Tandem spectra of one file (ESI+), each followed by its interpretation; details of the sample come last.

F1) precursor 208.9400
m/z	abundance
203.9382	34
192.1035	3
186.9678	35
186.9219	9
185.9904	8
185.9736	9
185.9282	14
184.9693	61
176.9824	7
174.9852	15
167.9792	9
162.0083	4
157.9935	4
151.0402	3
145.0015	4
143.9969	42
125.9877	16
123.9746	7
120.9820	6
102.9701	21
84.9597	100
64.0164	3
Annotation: Reads as inorganic or metal-containing ion. Observed at 37 s.

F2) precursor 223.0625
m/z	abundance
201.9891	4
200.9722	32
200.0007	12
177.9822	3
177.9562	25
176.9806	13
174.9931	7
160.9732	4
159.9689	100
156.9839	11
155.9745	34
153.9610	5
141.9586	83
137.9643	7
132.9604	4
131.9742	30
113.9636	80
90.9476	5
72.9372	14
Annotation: Reads as inorganic or metal-containing ion. Observed at 74 s.

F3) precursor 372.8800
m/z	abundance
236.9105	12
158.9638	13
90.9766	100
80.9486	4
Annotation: Reads as inorganic or metal-containing ion. Observed at 15 s.

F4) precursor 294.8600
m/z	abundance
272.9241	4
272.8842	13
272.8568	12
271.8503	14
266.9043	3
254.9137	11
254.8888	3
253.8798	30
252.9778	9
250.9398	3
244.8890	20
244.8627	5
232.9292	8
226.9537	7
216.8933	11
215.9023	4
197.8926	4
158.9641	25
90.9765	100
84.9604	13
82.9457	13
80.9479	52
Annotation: Reads as inorganic or metal-containing ion. Observed at 15 s.

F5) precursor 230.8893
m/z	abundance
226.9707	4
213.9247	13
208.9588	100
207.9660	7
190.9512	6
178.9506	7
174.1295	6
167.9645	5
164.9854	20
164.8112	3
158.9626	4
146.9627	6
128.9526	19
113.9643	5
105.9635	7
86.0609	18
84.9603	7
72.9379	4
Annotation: Best ion formula, uncertain: C4HBrNaO5+. Some main peaks are unassigned, so the spectrum may be mixed. Observed at 30 s.

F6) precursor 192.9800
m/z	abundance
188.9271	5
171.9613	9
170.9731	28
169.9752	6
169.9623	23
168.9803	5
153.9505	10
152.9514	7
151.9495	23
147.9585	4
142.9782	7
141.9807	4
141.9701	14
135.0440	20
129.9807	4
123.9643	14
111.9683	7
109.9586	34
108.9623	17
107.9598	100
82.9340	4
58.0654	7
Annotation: Reads as inorganic or metal-containing ion. Observed at 38 s.

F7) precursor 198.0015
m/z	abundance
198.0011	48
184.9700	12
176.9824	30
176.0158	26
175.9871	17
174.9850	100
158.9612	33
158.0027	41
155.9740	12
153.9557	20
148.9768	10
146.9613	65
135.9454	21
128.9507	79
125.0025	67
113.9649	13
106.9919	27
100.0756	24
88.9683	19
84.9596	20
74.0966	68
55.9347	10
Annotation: Unknown. Observed at 18 s.

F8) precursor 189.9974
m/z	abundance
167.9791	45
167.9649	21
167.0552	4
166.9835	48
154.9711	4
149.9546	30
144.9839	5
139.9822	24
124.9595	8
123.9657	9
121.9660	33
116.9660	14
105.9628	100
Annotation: Reads as inorganic or metal-containing ion. Observed at 74 s.

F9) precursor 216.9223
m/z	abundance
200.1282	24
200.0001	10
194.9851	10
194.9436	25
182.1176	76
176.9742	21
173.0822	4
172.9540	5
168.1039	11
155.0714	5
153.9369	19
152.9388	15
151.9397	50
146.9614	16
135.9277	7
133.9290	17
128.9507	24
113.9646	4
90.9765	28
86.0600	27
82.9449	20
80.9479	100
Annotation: Reads as inorganic or metal-containing ion. Observed at 15 s.

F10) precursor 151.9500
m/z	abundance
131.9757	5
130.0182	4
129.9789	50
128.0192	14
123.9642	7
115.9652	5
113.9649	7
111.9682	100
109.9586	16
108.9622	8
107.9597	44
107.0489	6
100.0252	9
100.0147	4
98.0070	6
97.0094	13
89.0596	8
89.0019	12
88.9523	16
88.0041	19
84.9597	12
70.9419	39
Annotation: Mass differences fit CO2 to 107.9597. Observed at 51 s.

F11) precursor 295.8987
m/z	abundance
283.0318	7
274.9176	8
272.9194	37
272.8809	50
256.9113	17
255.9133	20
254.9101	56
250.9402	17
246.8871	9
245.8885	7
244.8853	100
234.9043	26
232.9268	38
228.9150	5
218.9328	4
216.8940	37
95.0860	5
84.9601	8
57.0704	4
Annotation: Reads as inorganic or metal-containing ion. Observed at 74 s.

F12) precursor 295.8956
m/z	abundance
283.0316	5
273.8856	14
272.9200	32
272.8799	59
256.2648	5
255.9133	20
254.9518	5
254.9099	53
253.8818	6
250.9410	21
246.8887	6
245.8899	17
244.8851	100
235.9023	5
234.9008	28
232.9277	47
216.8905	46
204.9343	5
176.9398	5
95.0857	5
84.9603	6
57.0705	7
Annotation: Reads as inorganic or metal-containing ion. Observed at 64 s.

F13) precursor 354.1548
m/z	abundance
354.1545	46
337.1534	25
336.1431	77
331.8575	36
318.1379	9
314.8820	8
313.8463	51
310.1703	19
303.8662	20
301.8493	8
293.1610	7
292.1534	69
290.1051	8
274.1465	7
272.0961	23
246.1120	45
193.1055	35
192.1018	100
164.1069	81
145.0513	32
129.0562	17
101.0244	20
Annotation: Ranked ion formulas (unconfirmed): C17H24NO7+ (39% of fragment height). Top candidate: [M+H]+ of C17H23NO7. Under C17H24NO7+: main product ions: 336.1431 C17H22NO6+, 292.1534 C16H22NO4+, 246.1120 C14H16NO3+, 192.1018 C11H14NO2+, 164.1069 C10H14NO+. Mass differences fit C6H10O5 to 192.1018. Observed at 31 s.

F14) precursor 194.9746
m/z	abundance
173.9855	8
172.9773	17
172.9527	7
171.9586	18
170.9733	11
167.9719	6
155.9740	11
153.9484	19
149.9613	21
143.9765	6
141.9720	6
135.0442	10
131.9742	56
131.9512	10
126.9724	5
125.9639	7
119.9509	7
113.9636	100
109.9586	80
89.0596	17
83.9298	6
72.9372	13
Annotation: Reads as inorganic or metal-containing ion. Observed at 54 s.

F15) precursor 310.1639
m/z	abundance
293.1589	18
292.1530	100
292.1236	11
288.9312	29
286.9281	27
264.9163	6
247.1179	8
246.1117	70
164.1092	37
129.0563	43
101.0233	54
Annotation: Mass differences fit H2O to 292.1530. Observed at 63 s.

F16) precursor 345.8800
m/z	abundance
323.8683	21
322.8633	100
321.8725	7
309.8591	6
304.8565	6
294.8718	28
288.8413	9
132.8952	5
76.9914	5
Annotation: Reads as inorganic or metal-containing ion. Observed at 75 s.

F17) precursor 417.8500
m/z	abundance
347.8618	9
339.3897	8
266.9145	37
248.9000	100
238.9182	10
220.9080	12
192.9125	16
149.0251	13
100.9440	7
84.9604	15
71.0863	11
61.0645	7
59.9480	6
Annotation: Reads as inorganic or metal-containing ion. Observed at 35 s.

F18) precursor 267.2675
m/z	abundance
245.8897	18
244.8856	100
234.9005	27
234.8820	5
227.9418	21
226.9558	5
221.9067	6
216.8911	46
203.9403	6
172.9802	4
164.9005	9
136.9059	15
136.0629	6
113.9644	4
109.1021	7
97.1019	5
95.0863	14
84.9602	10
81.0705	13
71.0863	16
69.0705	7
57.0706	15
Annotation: Best ion formula, uncertain: C18H35O+. Some main peaks are unassigned, so the spectrum may be mixed. Observed at 3 s.

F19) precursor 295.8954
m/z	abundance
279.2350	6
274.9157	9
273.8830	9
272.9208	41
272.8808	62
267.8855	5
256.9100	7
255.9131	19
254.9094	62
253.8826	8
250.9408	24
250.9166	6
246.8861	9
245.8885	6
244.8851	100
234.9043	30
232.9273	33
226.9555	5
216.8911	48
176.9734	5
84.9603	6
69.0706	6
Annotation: Reads as inorganic or metal-containing ion. Observed at 10 s.

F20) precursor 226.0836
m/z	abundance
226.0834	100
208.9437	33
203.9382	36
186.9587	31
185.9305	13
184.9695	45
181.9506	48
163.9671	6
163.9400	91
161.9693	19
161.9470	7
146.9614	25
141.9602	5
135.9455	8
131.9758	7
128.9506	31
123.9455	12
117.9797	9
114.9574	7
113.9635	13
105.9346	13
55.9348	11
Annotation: Reads as inorganic or metal-containing ion. Observed at 45 s.

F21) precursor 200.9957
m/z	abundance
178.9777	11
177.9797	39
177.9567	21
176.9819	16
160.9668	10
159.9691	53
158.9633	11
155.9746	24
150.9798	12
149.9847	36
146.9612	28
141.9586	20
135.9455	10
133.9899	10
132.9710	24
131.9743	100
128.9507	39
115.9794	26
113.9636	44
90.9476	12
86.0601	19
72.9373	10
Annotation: Reads as inorganic or metal-containing ion. Observed at 17 s.

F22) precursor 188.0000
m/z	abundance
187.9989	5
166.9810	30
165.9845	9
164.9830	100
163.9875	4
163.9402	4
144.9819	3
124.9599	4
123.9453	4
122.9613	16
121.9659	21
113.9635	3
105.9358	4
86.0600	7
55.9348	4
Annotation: Reads as inorganic or metal-containing ion. Observed at 85 s.

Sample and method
Acquired on: Q Exactive
Preparation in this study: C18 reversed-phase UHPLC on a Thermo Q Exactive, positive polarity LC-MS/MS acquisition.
Run type: standard
Method: C18 RP-UHPLC, positive mode, Q Exactive
Dataset: ONR HumanStudy
